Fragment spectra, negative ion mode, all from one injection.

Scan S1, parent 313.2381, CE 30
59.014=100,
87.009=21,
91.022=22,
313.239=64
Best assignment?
Assigned ions: 87.009 C3H3O3-, 59.014 C2H3O2-. Ion formula probably C18H33O4-. The spectrum may be mixed. Retention 922 s.

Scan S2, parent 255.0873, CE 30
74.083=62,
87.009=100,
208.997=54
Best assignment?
Ion formula probably C12H15O6-. The spectrum may be mixed. Retention 922 s.

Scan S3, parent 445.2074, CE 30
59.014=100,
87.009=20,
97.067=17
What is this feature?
Ion formula probably C21H33O10-. This scan alone may not settle the call. The spectrum may be mixed. Retention 922 s.

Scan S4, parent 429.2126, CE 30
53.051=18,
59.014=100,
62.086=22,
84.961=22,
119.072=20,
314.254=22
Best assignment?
Ion formula C21H33O9-; adduct and structure open. This scan alone may not settle the call. The spectrum may be mixed. Retention 922 s.

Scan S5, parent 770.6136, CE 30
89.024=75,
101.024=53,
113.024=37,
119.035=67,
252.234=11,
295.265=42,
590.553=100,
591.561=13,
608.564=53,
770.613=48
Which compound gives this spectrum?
Peaks explained: 608.564 C38H74NO4-, 590.553 C38H72NO3-, 295.265 C19H35O2-, 119.035 C4H7O4-, 101.024 C4H5O3-, 89.024 C3H5O3-. C44H84NO9-; most likely C44H85NO9 as [M-H]-. No structure assigned. Retention 923 s.

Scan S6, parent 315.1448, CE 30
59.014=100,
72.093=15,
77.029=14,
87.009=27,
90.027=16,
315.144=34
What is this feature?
Ion formula probably C15H23O7-. This scan alone may not settle the call. The spectrum may be mixed. Retention 923 s.

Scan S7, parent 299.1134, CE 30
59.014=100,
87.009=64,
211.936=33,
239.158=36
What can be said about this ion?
Assigned ions: 87.009 C3H3O3-, 59.014 C2H3O2-. Ion formula probably C14H19O7-. The spectrum may be mixed. Retention 923 s.

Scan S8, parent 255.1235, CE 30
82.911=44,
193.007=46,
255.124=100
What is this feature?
Ion formula probably C13H19O5-. This scan alone may not settle the call. The spectrum may be mixed. Retention 924 s.

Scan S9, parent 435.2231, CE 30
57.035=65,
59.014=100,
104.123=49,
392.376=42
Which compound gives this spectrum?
Ion formula C20H35O10-; adduct and structure open. This scan alone may not settle the call. Retention 924 s.

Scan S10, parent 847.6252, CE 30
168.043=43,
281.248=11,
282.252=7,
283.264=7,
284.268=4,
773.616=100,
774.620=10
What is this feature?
Ion formula probably C46H89NO10P-. What was isolated is the M+1 isotope of that ion. The spectrum may be mixed. Retention 924 s.

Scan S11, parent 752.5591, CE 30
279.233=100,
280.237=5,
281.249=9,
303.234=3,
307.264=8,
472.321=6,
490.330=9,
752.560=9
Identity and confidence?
Fragments: 490.330 C25H49NO6P-, 307.264 C20H35O2-, 281.249 C18H33O2-, 279.233 C18H31O2-. Tentatively the lipid PE O-38:4 (C43H80NO7P, [M-H]-). Retention 924 s.

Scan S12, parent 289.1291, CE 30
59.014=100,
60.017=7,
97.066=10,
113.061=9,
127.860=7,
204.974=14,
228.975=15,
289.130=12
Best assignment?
Ion formula C13H21O7-; adduct and structure open. This scan alone may not settle the call. The spectrum may be mixed. Retention 925 s.

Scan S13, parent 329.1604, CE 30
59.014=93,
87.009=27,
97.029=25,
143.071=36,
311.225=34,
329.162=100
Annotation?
Assigned ions: 143.071 C7H11O3-, 97.029 C5H5O2-, 87.009 C3H3O3-, 59.014 C2H3O2-. Ion formula probably C16H25O7-. The spectrum may be mixed. Retention 925 s.

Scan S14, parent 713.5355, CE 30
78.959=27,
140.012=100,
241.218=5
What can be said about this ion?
Ion formula probably C44H73O7-. This scan alone may not settle the call. Retention 925 s.

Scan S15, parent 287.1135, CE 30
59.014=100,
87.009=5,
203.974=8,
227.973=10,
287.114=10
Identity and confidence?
Fragment formulas: 87.009 C3H3O3-, 59.014 C2H3O2-. Ion formula probably C13H19O7-. The spectrum may be mixed. Retention 925 s.

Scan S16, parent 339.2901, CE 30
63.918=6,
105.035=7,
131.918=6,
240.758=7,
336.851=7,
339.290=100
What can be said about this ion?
Ion formula probably C21H39O3-. The spectrum may be mixed. Retention 925 s.

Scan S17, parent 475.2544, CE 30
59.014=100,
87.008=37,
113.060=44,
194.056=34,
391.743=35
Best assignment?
Ion formula C23H39O10-; adduct and structure open. This scan alone may not settle the call. The spectrum may be mixed. Retention 925 s.

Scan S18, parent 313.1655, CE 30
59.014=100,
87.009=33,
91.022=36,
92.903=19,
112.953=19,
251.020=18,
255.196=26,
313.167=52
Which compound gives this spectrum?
Ion formula probably C16H25O6-. This scan alone may not settle the call. The spectrum may be mixed. Retention 925 s.

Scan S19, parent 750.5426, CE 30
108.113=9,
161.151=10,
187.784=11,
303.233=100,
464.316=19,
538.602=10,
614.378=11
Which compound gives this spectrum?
Peaks explained: 464.316 C23H47NO6P-, 303.233 C20H31O2-. C43H77NO7P-; most likely C43H78NO7P as [M-H]-. No structure assigned. Likely class: Glycerophospholipids. Retention 925 s.

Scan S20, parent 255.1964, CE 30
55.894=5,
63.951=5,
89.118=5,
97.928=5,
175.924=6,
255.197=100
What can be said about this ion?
Ion formula C15H27O3-; adduct and structure open. This scan alone may not settle the call. The spectrum may be mixed. Retention 926 s.

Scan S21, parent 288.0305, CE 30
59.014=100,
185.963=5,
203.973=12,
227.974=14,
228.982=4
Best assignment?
Candidate ion formulas, none certain: C7H15NO7PS- 0.09. The spectrum may be mixed. Retention 926 s.

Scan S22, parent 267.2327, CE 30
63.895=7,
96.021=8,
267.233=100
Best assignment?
Ion formula probably C17H31O2-. This scan alone may not settle the call. Retention 926 s.

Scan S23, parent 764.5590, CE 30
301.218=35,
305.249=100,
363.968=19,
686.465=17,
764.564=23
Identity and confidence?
Likely the lipid PC O-36:5 (C44H80NO7P, [M-H]-). Retention 926 s.

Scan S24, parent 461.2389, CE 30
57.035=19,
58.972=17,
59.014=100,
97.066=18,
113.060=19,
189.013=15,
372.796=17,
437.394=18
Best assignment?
Fragments: 113.060 C6H9O2-, 59.014 C2H3O2-, 57.035 C3H5O-. Ion formula probably C22H37O10-. The spectrum may be mixed. Retention 926 s.

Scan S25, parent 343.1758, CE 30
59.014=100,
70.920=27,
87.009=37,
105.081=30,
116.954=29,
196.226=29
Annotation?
Main product ions: 87.009 C3H3O3-, 59.014 C2H3O2-. Ion formula probably C17H27O7-. The spectrum may be mixed. Retention 926 s.

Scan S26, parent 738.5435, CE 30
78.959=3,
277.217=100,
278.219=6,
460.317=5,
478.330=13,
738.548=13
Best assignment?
Peaks explained: 478.330 C24H49NO6P-, 277.217 C18H29O2-. Ion formula probably C42H77NO7P-. Retention 926 s.

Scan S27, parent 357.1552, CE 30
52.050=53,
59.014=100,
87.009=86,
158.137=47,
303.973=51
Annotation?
Peaks explained: 87.009 C3H3O3-, 59.014 C2H3O2-. Ion formula probably C17H25O8-. The spectrum may be mixed. Retention 927 s.

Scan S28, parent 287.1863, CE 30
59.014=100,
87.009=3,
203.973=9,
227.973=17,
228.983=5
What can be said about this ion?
Ion formula probably C15H27O5-. Another ion of the same compound would help confirm this. The spectrum may be mixed. Retention 927 s.

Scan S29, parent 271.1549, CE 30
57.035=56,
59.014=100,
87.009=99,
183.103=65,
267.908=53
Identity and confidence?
Peaks explained: 87.009 C3H3O3-, 59.014 C2H3O2-. Ion formula probably C14H23O5-. The spectrum may be mixed. Retention 927 s.

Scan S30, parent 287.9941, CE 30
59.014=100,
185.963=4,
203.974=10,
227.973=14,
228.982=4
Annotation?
Candidate ion formulas, none certain: C8H8N3O5P2- 0.63; C6H11NO8PS- 0.29. Top candidate: [M-H]- of C8H9N3O5P2. Under C8H8N3O5P2-: peaks explained: 227.973 C6H4N3O3P2-, 59.014 C2H3O2-. Mass differences fit C2H4O2 to 227.973. Retention 927 s.

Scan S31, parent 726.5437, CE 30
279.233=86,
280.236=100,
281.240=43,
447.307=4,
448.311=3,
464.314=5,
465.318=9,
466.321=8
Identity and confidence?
Ion formula C41H77NO7P-; adduct and structure open. Likely class: Glycerophospholipids. Retention 927 s.

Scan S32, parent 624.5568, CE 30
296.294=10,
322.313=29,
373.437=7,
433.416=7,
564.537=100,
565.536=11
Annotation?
Tentatively the lipid Cer 37:1;O2 (C37H73NO3, [M+HCOO]-). This scan alone may not settle the call. Retention 927 s.

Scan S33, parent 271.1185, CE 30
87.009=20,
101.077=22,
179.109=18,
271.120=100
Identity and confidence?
Ion formula C13H19O6-; adduct and structure open. This scan alone may not settle the call. The spectrum may be mixed. Retention 928 s.

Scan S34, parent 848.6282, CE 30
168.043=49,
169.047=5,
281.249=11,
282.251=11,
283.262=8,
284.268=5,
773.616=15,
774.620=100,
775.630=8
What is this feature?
Ion formula probably C46H89NO10P-. What was isolated is the M+2 isotope of that ion. The spectrum may be mixed. Retention 928 s.

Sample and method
Species: Caenorhabditis elegans
Instrument: Thermo Orbitrap ID-X Tribrid
This injection: genotype: wild type; method: negative mode lipidomics, C18; medium: NGM plates with OP50, 51 mM NaCl; time: day 1 adult; material: whole worms (day 1 adults); sample source: C.Elegans tissue
Dataset: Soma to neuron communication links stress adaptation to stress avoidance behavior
